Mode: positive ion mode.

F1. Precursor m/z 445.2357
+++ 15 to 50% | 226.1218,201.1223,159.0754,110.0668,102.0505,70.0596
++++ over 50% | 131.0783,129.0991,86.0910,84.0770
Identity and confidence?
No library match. No formula scored well. Fragments with one fitting formula: 159.0754 C6H11N2O3+. RT 186 s.

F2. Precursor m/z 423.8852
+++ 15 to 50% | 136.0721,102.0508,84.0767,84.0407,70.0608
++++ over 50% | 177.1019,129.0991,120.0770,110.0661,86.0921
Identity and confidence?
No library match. No formula scored well. RT 188 s.

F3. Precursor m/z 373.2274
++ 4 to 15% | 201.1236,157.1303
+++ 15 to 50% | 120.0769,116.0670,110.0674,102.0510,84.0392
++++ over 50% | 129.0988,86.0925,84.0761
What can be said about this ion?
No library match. No formula scored well. RT 188 s.

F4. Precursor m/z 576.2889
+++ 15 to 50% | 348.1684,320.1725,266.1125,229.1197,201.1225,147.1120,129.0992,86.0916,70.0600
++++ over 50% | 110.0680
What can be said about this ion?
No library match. No formula scored well. Fragments with one fitting formula: 147.1120 C6H15N2O2+. RT 189 s.

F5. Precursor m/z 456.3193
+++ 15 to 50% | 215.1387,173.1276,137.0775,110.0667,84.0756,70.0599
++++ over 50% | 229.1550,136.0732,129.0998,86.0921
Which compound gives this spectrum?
Best ion formula, uncertain: C22H42N5O5+. RT 190 s.
Peaks: 173.1276 C8H17N2O2+; 215.1387 C10H19N2O3+; 229.1550 C11H21N2O3+
Chance of each structure for C22H41N5O5 [M+H]+: CC(C)CC(NC(=O)C1CCCN1C(=O)C(NC(=O)C(N)CCCCN)C(C)C)C(=O)O (in silico) (0.05); CCC(C)C(NC(=O)C1CCCN1C(=O)C(NC(=O)C(N)CCCCN)C(C)C)C(=O)O (in silico) (0.05); something else (0.90)

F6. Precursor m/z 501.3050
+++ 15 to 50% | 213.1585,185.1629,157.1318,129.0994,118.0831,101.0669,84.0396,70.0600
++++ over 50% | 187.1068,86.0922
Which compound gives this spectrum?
Best ion formula, uncertain: C22H41N6O7+. The call may need more than this one scan. RT 192 s.
Peaks: 187.1068 C8H15N2O3+; 213.1585 C11H21N2O2+

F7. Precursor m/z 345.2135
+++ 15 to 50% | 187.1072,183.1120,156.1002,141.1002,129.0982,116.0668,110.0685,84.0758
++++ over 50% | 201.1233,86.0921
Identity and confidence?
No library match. No formula scored well. RT 192 s.

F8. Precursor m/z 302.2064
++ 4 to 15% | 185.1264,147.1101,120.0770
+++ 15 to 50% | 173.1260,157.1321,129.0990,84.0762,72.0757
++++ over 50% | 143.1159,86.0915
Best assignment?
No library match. No formula scored well. RT 193 s.

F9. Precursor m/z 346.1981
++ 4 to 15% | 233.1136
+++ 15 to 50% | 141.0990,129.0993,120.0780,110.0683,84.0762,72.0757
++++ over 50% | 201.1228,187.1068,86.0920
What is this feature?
The ion is C15H28N3O6+. A better scan would help confirm this. RT 195 s.

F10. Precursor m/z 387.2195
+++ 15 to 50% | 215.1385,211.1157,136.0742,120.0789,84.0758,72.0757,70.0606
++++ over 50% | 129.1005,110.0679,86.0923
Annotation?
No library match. No formula scored well. RT 195 s.

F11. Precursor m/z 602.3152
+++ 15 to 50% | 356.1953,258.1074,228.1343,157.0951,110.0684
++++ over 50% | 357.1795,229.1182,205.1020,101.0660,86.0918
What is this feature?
Best ion formula, uncertain: C25H44N7O10+. The call may need more than this one scan. RT 196 s.
Peaks: 228.1343 C10H18N3O3+; 258.1074 C10H16N3O5+; 357.1795 C17H27NO7+•

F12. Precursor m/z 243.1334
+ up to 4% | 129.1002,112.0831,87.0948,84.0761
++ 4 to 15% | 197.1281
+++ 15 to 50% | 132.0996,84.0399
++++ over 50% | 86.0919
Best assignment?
The ion is C11H19N2O4+. A better scan would help confirm this. Much of the strong signal is not assigned to this ion. RT 197 s.

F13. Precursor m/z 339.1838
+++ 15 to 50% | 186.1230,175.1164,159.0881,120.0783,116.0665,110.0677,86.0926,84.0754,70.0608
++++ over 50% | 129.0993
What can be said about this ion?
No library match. No formula scored well. RT 201 s.

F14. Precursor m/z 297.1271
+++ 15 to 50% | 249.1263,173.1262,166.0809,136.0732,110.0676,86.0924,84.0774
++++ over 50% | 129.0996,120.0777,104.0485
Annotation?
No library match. No formula scored well. Fragments with one fitting formula: 104.0485 C7H6N+. RT 201 s.

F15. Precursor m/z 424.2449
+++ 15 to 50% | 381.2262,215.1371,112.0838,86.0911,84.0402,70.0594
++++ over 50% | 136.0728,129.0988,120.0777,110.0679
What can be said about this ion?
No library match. No formula scored well. RT 201 s.

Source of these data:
Organism: Homo sapiens
Instrument: maXis
Extract: ethyl acetate and methanol
Material: sputum
Clinical group: cystic fibrosis
Method: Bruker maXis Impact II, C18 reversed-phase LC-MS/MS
Study: Longitudinal CF Sputum Samples
